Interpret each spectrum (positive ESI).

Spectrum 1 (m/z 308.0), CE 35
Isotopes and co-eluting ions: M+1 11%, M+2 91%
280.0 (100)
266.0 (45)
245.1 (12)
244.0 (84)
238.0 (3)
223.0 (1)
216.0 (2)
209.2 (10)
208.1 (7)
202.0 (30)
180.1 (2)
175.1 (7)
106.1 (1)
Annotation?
Reads as inorganic or metal-containing ion. A better scan would help confirm this. Confidence 0.78. Retention time: 2.3 min.

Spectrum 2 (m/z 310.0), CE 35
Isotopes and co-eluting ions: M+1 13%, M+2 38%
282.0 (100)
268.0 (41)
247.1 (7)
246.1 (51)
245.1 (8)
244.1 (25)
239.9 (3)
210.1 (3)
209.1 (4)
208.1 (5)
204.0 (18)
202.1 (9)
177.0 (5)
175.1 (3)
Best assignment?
Reads as inorganic or metal-containing ion. A better scan would help confirm this. Confidence 0.78. Retention time: 2.3 min.

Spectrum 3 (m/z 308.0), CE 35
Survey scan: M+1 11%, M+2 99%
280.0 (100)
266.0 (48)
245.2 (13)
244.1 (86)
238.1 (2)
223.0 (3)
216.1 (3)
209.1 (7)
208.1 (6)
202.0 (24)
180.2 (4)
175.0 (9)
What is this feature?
Reads as inorganic or metal-containing ion. A better scan would help confirm this. Confidence 0.78. Retention time: 2.3 min.

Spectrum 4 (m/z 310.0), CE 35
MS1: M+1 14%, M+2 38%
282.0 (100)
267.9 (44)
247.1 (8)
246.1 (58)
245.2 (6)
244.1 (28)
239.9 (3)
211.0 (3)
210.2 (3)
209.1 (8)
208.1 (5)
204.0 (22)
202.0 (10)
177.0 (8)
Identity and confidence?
Reads as inorganic or metal-containing ion. A better scan would help confirm this. Confidence 0.78. Retention time: 2.3 min.

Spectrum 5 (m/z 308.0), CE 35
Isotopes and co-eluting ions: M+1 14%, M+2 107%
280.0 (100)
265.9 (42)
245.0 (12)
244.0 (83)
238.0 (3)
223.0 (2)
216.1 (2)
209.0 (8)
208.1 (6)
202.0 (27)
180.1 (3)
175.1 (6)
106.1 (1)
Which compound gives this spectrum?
Reads as inorganic or metal-containing ion. A better scan would help confirm this. Confidence 0.78. Retention time: 2.4 min.

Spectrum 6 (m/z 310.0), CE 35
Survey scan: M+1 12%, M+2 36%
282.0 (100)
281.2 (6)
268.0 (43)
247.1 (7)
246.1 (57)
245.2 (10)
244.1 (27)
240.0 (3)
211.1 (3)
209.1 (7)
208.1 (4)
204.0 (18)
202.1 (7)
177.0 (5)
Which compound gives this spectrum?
Reads as inorganic or metal-containing ion. A better scan would help confirm this. Confidence 0.78. Retention time: 2.4 min.

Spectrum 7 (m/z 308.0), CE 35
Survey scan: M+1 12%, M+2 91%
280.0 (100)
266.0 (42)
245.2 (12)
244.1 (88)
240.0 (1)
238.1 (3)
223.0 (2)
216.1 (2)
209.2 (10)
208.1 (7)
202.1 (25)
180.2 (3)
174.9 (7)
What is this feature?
Reads as inorganic or metal-containing ion. A better scan would help confirm this. Confidence 0.78. Retention time: 2.4 min.

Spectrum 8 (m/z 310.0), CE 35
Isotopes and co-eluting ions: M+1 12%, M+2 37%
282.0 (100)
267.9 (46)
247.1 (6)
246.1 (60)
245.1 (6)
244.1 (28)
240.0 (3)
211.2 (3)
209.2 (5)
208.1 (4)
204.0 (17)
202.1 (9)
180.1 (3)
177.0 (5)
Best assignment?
Reads as inorganic or metal-containing ion. A better scan would help confirm this. Confidence 0.78. Retention time: 2.4 min.

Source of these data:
Listed for the study as a whole: Allium tuberosum, Allium fistulosum x Allium tuberosum, Allium fistulosum, blank sample
Mass spectrometer: LTQ-FT (Thermo Fisher Scientific)
Run details: tissue: leaf; organism: Allium tuberosum; cultivar: Kinumidori
Study: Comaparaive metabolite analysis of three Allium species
